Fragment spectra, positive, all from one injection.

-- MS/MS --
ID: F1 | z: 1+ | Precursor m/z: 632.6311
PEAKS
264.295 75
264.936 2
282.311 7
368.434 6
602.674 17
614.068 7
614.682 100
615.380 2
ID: Ion formula C42H82NO2+; adduct and structure open. A better scan would help confirm this. Some main peaks are unassigned, so the spectrum may be mixed. Retention 3990 s.

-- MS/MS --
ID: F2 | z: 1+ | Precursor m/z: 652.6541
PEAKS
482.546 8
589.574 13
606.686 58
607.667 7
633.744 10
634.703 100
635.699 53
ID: Reads as inorganic or metal-containing ion. (p = 0.80). Retention 3999 s.

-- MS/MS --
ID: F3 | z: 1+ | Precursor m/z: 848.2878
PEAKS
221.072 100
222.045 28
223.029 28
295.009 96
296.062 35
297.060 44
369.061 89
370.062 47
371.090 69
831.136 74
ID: Reads as siloxane background ion. A better scan would help confirm this. (p = 0.93). Retention 4046 s.

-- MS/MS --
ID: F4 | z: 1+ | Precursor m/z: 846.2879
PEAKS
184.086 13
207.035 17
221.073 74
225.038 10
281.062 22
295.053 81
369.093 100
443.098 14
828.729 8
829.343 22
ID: Reads as siloxane background ion. A better scan would help confirm this. (p = 0.93). Retention 4045 s.

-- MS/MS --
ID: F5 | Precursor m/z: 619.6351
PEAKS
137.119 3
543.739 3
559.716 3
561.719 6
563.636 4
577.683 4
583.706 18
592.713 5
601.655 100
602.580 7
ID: Best ion formula, uncertain: C42H83O2+. A better scan would help confirm this. Some main peaks are unassigned, so the spectrum may be mixed. Retention 4040 s.

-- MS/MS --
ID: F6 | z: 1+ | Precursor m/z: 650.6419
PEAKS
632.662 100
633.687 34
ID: Best ion formula, uncertain: C42H84NO3+. A better scan would help confirm this. Retention 3997 s.

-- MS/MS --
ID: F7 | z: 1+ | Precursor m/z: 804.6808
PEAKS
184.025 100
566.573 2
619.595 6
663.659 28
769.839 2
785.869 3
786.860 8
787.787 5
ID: Best ion formula, uncertain: C46H95NO7P+. A better scan would help confirm this. Retention 3994 s.

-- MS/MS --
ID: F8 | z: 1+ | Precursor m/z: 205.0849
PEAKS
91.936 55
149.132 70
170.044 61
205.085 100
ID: Best ion formula, uncertain: C12H13O3+. Retention 4068 s.

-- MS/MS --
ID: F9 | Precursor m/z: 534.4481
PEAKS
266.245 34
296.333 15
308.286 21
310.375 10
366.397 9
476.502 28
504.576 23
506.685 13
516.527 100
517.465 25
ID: Best ion formula, uncertain: C33H60NO4+. A better scan would help confirm this. Retention 4018 s.

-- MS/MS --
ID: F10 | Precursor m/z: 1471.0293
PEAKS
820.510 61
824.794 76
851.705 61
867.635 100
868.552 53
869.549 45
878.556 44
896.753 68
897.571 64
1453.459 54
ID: Best ion formula, uncertain: C81H150NO17P2+. Some main peaks are unassigned, so the spectrum may be mixed. Retention 4052 s.

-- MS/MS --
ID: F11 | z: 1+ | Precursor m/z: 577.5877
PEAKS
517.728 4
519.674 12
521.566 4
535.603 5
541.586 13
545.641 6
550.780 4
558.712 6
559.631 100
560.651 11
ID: Best ion formula, uncertain: C39H77O2+. A better scan would help confirm this. Retention 3981 s.

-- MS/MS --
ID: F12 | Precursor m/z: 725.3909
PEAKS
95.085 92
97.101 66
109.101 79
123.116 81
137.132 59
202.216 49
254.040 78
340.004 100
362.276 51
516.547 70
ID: Low-mass fragments fit 137.132 C10H17+, 123.116 C9H15+, 109.101 C8H13+, 97.101 C7H13+, 95.085 C7H11+. Retention 4065 s.

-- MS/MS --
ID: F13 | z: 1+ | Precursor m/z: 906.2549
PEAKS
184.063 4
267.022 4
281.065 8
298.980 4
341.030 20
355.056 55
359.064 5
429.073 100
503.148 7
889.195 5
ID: Reads as siloxane background ion. A better scan would help confirm this. (p = 0.93). Retention 4045 s.

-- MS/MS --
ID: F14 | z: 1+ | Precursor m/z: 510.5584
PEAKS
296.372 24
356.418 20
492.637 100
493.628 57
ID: Ion formula C34H72NO+; adduct and structure open. A better scan would help confirm this. Retention 4009 s.

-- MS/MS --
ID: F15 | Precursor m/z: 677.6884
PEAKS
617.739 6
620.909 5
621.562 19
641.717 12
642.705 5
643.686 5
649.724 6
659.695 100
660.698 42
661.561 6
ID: Reads as inorganic or metal-containing ion. (p = 0.65). Retention 4070 s.

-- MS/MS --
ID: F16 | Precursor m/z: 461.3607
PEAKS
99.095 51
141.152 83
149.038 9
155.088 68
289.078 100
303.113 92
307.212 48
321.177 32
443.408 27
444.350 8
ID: Ion formula C29H49O4+; adduct and structure open. A better scan would help confirm this. Some main peaks are unassigned, so the spectrum may be mixed. Retention 4043 s.

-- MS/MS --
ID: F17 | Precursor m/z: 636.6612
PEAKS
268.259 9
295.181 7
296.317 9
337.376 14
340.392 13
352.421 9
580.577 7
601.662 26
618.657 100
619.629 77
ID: Best ion formula, uncertain: C42H86NO2+. Retention 4064 s.

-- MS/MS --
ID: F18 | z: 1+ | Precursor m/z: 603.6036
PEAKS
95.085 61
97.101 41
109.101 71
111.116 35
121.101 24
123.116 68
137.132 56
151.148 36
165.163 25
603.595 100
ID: Candidate ion formulas, none certain: C41H79O2+ (score 0.84, explains 100%). Under C41H79O2+: peaks explained: 165.163 C12H21+, 151.148 C11H19+, 137.132 C10H17+, 123.116 C9H15+, 121.101 C9H13+, 111.116 C8H15+, 109.101 C8H13+, 97.101 C7H13+, 95.085 C7H11+. Retention 3985 s.

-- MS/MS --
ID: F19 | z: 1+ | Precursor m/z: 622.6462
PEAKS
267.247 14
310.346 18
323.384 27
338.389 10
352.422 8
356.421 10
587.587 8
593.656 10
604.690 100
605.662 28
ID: Ion formula C41H84NO2+; adduct and structure open. A better scan would help confirm this. Retention 3992 s.

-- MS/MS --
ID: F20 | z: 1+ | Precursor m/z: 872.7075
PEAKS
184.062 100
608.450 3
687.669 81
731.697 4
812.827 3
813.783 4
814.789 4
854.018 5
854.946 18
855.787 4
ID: Best ion formula, uncertain: C50H99NO8P+. A better scan would help confirm this. Retention 4041 s.

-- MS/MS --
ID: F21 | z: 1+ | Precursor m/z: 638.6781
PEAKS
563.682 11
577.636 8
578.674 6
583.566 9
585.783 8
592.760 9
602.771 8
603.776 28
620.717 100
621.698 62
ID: Best ion formula, uncertain: C42H88NO2+. Some main peaks are unassigned, so the spectrum may be mixed. Retention 4063 s.

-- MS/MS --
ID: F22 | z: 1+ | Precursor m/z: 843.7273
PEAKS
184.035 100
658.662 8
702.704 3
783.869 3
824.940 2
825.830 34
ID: Best ion formula, uncertain: C49H100N2O6P+. Retention 3985 s.

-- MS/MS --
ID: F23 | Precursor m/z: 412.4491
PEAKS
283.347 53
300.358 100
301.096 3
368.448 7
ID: Best ion formula, uncertain: C27H58NO+. Some main peaks are unassigned, so the spectrum may be mixed. Retention 4062 s.

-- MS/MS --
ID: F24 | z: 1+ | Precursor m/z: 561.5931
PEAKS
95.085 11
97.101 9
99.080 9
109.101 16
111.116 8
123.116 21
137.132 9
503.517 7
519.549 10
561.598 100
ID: Neutral losses: C3H6 to 519.549. Candidate ion formulas, none certain: C39H77O+ (score 0.58, explains 91%). Top candidate: [M+H]+ of C39H76O. Under C39H77O+: assigned ions: 519.549 C36H71O+, 503.517 C35H67O+, 137.132 C10H17+, 123.116 C9H15+, 111.116 C8H15+, 109.101 C8H13+, 99.080 C6H11O+, 97.101 C7H13+, 95.085 C7H11+. Retention 3981 s.

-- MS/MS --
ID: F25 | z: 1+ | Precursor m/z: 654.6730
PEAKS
566.656 5
589.702 4
596.570 5
597.654 5
598.494 38
599.478 11
608.828 6
619.727 6
636.665 100 "C42H86NO2+"
637.577 11
ID: Best ion formula, uncertain: C42H88NO3+. (p = 0.83). Retention 4039 s.

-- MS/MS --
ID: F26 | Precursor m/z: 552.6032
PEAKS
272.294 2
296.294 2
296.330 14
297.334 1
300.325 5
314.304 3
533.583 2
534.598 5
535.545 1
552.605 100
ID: Candidate ion formulas, none certain: C37H78NO+ (score 0.52, explains 68%). Top candidate: [M+H]+ of C37H77NO. Under C37H78NO+: main product ions: 534.598 C37H76N+, 300.325 C19H42NO+, 296.330 C20H42N+, 272.294 C17H38NO+. Retention 4041 s.

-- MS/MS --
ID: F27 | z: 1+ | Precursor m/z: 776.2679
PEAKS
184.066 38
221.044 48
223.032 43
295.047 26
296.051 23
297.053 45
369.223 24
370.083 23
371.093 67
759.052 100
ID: Reads as siloxane background ion. A better scan would help confirm this. (p = 0.93). Retention 3977 s.

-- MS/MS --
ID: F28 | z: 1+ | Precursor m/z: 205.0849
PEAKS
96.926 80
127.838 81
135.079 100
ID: Best ion formula, uncertain: C12H13O3+. A better scan would help confirm this. Retention 4003 s.

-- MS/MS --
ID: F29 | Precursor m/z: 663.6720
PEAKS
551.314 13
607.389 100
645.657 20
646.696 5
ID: Best ion formula, uncertain: C43H87N2O2+. This ion alone may not settle the call. Retention 4054 s.

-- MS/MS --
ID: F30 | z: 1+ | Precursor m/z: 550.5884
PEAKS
242.247 1 "C15H32NO+"
270.278 1 "C17H36NO+"
284.294 14 "C18H38NO+"
294.314 1 "C20H40N+"
296.330 1 "C20H42N+"
298.309 1 "C19H40NO+"
300.325 2 "C19H42NO+"
312.325 1 "C20H42NO+"
532.584 1
550.588 100 "C37H76NO+ precursor"
ID: Best ion formula, uncertain: C37H76NO+. A better scan would help confirm this. (p = 0.79). Retention 4032 s.

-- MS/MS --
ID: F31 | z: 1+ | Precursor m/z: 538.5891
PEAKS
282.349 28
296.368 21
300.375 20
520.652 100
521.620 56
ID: Reads as inorganic or metal-containing ion. (p = 0.80). Retention 4073 s.

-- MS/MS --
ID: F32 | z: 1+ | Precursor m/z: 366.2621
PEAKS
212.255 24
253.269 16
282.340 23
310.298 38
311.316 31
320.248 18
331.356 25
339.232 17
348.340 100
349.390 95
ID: Best ion formula, uncertain: C21H36NO4+. Retention 4006 s.

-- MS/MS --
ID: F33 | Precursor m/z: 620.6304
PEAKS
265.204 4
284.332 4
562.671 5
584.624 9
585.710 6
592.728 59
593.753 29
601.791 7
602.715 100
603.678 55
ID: Reads as inorganic or metal-containing ion. (p = 0.80). Retention 3995 s.

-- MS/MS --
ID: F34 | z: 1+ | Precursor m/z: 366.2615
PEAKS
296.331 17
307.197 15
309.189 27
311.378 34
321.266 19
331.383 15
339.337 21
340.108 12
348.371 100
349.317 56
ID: Best ion formula, uncertain: C21H36NO4+. A better scan would help confirm this. Retention 4070 s.

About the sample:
Species: Homo sapiens
Instrument: LTQ Orbitrap Velos
Preparation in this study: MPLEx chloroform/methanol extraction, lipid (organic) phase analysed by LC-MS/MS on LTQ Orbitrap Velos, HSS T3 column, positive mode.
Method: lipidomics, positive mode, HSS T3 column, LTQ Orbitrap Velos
Extract: MPLEx chloroform phase (lipids)
Treatment: icMERS-CoV infection
Time: 12 h
Material: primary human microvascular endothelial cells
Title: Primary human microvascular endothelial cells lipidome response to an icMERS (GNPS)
Tags: omics, lipidomics, MERS-CoV
Accession: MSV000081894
